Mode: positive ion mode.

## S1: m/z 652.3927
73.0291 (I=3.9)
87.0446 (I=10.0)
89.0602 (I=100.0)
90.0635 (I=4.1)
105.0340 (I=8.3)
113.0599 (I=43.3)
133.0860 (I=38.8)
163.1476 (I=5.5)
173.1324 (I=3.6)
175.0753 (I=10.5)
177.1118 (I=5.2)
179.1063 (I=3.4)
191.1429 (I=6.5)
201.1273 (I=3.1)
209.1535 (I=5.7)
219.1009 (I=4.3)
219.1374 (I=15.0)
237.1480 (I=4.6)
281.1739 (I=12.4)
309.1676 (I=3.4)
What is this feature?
By mass alone: 113.0599 C6H9O2+, 89.0602 C4H9O2+, 87.0446 C4H7O2+. Often a marker: 89.0602 (polyethylene glycol unit); isomers are possible. No confident formula. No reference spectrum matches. RT 12.8 min.

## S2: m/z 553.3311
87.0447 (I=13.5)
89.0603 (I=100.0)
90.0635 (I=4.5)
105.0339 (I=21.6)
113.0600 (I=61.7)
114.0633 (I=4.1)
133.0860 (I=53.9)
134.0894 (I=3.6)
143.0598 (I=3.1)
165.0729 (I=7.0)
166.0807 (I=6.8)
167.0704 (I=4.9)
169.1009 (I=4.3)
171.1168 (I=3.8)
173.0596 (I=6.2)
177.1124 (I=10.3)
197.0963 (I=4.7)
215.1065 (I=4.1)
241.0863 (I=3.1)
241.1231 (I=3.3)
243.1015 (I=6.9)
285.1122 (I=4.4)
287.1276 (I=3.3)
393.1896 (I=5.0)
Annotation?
By mass alone: 113.0600 C6H9O2+, 89.0603 C4H9O2+, 87.0447 C4H7O2+. Often a marker: 89.0603 (polyethylene glycol unit); isomers are possible. No confident formula. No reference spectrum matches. RT 12.8 min.

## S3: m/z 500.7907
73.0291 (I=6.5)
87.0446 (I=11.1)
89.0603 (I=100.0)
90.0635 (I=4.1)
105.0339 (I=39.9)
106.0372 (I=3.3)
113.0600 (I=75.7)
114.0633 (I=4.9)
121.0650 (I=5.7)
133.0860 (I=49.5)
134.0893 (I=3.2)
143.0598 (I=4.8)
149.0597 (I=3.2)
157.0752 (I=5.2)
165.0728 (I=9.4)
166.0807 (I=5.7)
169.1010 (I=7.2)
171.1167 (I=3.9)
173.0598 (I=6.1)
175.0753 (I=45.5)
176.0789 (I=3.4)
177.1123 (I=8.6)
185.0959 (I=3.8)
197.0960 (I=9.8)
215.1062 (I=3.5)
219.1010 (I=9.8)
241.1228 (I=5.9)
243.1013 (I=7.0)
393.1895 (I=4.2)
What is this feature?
By mass alone: 113.0600 C6H9O2+, 89.0603 C4H9O2+, 87.0446 C4H7O2+, 73.0291 C3H5O2+. Often a marker: 89.0603 (polyethylene glycol unit); isomers are possible. No confident formula. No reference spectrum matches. RT 12.8 min.

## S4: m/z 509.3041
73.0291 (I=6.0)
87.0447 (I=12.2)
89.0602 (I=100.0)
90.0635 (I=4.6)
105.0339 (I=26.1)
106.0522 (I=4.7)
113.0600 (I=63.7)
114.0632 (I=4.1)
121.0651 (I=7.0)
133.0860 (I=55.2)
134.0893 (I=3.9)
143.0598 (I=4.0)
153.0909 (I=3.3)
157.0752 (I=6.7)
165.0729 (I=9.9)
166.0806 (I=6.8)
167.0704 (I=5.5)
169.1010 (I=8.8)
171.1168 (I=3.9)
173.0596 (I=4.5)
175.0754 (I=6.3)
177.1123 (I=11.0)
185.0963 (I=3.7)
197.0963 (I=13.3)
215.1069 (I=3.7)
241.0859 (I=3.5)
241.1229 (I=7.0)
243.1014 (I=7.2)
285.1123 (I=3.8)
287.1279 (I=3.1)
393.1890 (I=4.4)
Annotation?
By mass alone: 121.0651 C8H9O+, 113.0600 C6H9O2+, 89.0602 C4H9O2+, 87.0447 C4H7O2+, 73.0291 C3H5O2+. Often a marker: 89.0602 (polyethylene glycol unit); isomers are possible. No confident formula. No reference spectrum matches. RT 12.8 min.

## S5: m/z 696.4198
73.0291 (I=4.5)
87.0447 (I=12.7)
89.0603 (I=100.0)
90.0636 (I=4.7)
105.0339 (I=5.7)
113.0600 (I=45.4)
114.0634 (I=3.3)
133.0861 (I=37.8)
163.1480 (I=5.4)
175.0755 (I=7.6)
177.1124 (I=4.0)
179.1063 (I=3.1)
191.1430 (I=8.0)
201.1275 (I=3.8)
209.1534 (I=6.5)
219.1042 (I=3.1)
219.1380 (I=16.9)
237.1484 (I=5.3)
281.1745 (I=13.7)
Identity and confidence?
By mass alone: 113.0600 C6H9O2+, 89.0603 C4H9O2+, 87.0447 C4H7O2+. Often a marker: 89.0603 (polyethylene glycol unit); isomers are possible. No confident formula. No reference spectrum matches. RT 12.8 min.

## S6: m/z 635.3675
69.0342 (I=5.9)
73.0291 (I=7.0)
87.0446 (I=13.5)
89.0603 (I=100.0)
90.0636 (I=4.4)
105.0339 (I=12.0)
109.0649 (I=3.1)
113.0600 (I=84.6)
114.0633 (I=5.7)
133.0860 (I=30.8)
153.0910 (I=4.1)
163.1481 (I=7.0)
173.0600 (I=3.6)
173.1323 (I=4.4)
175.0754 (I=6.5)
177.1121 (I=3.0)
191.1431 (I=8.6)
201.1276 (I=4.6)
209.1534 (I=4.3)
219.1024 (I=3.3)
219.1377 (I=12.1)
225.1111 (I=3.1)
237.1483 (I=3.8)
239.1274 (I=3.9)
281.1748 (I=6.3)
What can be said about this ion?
By mass alone: 113.0600 C6H9O2+, 89.0603 C4H9O2+, 87.0446 C4H7O2+, 73.0291 C3H5O2+, 69.0342 C4H5O+. Often a marker: 89.0603 (polyethylene glycol unit); isomers are possible. No confident formula. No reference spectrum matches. RT 12.8 min.

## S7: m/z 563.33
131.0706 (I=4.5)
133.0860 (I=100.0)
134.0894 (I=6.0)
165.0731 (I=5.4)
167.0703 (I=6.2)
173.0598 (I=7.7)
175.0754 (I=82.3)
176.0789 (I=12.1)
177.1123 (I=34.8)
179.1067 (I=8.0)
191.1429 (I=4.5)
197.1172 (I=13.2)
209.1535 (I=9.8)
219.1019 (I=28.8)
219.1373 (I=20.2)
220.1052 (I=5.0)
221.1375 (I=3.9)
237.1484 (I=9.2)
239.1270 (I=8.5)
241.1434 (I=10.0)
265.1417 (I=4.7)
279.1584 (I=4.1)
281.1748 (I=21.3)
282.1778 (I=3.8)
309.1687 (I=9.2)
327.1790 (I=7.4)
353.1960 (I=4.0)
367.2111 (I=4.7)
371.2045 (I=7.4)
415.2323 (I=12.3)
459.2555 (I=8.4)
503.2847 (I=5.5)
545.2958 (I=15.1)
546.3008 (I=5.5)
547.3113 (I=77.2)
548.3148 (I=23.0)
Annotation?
No confident formula. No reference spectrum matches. RT 12.8 min.

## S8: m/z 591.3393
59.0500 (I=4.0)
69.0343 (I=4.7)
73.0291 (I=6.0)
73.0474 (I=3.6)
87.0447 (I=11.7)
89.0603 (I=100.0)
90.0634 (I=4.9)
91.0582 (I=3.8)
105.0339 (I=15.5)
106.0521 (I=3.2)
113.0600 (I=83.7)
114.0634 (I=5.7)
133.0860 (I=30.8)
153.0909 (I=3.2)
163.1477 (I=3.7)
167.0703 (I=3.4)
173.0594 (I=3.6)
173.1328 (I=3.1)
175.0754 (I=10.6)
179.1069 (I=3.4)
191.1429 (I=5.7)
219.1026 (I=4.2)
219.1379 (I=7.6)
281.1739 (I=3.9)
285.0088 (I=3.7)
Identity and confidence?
By mass alone: 113.0600 C6H9O2+, 89.0603 C4H9O2+, 87.0447 C4H7O2+, 73.0291 C3H5O2+. Often a marker: 89.0603 (polyethylene glycol unit); isomers are possible. No confident formula. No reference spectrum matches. RT 12.8 min.

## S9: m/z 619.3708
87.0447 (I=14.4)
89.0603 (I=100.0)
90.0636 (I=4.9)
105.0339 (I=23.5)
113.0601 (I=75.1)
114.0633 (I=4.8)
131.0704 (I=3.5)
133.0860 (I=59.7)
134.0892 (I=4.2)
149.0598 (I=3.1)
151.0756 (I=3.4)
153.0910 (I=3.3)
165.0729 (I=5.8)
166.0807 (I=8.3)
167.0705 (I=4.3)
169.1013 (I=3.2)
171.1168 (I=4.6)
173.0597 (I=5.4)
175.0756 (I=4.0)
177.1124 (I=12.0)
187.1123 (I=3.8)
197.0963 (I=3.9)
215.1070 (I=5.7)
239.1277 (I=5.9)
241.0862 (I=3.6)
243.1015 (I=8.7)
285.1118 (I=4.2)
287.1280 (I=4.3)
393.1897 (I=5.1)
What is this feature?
By mass alone: 113.0601 C6H9O2+, 89.0603 C4H9O2+, 87.0447 C4H7O2+. Often a marker: 89.0603 (polyethylene glycol unit); isomers are possible. No confident formula. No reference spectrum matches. RT 12.8 min.

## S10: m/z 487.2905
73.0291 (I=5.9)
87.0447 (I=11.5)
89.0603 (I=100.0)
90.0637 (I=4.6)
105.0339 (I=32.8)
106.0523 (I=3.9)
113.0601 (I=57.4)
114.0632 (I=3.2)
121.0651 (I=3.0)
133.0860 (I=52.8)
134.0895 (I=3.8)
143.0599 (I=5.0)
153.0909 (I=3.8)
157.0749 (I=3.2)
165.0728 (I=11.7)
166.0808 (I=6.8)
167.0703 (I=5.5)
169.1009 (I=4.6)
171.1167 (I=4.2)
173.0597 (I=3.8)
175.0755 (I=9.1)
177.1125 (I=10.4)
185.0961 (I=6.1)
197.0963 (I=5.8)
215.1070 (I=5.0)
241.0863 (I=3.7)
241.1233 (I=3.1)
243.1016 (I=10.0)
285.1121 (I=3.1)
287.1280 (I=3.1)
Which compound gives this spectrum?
By mass alone: 113.0601 C6H9O2+, 89.0603 C4H9O2+, 87.0447 C4H7O2+, 73.0291 C3H5O2+. Often a marker: 89.0603 (polyethylene glycol unit); isomers are possible. No confident formula. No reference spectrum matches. RT 12.8 min.

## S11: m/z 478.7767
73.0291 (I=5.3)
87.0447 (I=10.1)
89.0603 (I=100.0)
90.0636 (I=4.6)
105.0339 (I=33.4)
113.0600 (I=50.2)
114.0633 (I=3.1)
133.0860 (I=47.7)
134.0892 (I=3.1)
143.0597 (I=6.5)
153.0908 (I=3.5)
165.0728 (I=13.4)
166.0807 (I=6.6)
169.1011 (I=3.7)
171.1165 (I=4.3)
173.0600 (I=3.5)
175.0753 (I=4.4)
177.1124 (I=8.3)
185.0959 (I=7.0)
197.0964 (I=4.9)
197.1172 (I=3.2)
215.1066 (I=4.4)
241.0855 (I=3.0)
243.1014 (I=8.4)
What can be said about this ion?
By mass alone: 113.0600 C6H9O2+, 89.0603 C4H9O2+, 87.0447 C4H7O2+, 73.0291 C3H5O2+. Often a marker: 89.0603 (polyethylene glycol unit); isomers are possible. No confident formula. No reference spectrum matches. RT 12.8 min.

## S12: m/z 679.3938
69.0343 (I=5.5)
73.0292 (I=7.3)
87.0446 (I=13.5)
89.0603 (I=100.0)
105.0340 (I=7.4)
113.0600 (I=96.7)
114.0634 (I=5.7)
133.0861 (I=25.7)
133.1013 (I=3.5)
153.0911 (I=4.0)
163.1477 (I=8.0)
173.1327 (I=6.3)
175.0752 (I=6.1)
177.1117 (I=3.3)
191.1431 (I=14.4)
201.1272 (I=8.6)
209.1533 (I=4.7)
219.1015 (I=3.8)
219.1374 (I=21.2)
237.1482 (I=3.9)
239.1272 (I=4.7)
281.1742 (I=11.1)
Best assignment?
By mass alone: 173.1327 C13H17+, 113.0600 C6H9O2+, 89.0603 C4H9O2+, 87.0446 C4H7O2+, 73.0292 C3H5O2+, 69.0343 C4H5O+. Often a marker: 89.0603 (polyethylene glycol unit); isomers are possible. No confident formula. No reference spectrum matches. RT 12.8 min.

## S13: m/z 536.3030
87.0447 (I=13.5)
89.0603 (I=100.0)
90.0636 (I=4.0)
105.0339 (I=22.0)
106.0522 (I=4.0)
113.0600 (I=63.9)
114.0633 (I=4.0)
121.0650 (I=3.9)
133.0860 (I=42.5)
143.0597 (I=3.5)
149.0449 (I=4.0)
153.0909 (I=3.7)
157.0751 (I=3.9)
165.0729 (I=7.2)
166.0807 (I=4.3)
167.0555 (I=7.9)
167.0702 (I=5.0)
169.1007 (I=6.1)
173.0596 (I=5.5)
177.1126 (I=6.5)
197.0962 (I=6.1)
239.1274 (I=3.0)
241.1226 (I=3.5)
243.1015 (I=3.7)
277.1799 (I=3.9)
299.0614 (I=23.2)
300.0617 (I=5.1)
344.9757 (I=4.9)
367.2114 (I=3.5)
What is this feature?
By mass alone: 113.0600 C6H9O2+, 89.0603 C4H9O2+, 87.0447 C4H7O2+. Often a marker: 89.0603 (polyethylene glycol unit); isomers are possible. No confident formula. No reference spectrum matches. RT 12.8 min.

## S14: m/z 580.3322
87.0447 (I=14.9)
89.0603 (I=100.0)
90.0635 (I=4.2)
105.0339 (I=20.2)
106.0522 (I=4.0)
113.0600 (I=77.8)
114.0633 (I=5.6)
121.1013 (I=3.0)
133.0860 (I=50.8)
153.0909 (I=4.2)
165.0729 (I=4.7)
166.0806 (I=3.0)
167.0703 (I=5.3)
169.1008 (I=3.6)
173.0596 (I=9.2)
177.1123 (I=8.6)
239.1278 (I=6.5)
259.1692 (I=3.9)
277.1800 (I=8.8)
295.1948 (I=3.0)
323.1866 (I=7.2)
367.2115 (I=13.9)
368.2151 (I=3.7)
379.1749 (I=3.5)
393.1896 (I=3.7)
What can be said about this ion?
By mass alone: 113.0600 C6H9O2+, 89.0603 C4H9O2+, 87.0447 C4H7O2+. Often a marker: 89.0603 (polyethylene glycol unit); isomers are possible. No confident formula. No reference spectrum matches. RT 12.8 min.

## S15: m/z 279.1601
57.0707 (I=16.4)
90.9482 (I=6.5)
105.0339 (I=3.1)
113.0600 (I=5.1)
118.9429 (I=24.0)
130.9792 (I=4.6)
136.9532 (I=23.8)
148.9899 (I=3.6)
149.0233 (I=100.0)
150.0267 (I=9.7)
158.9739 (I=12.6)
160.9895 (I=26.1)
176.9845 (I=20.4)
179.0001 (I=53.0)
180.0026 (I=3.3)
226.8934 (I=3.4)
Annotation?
By mass alone: 113.0600 C6H9O2+, 57.0707 C4H9+. No confident formula. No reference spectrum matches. RT 12.8 min.

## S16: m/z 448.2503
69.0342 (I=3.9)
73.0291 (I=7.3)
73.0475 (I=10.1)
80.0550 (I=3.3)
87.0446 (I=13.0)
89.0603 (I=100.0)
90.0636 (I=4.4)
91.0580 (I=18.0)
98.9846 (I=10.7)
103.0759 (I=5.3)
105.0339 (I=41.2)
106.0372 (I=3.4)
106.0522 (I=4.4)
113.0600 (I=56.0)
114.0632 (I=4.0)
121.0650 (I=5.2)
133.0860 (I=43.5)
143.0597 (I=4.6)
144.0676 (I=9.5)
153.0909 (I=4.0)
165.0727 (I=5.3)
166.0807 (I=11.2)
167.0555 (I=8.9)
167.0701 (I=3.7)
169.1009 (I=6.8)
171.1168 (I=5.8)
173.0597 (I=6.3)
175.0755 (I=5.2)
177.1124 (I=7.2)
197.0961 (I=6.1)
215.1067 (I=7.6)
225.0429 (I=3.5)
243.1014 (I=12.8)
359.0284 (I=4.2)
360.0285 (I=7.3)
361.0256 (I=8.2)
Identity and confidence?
By mass alone: 121.0650 C8H9O+, 113.0600 C6H9O2+, 103.0759 C5H11O2+, 89.0603 C4H9O2+, 87.0446 C4H7O2+, 73.0291 C3H5O2+. Often a marker: 89.0603 (polyethylene glycol unit); isomers are possible. No confident formula. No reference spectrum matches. RT 12.8 min.

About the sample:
Organism or sample type: Theonella swinhoei
MS platform: Q Exactive
Preparation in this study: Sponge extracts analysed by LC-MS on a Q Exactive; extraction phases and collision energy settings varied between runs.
Title: Theonella swinhoei (white chemotype)
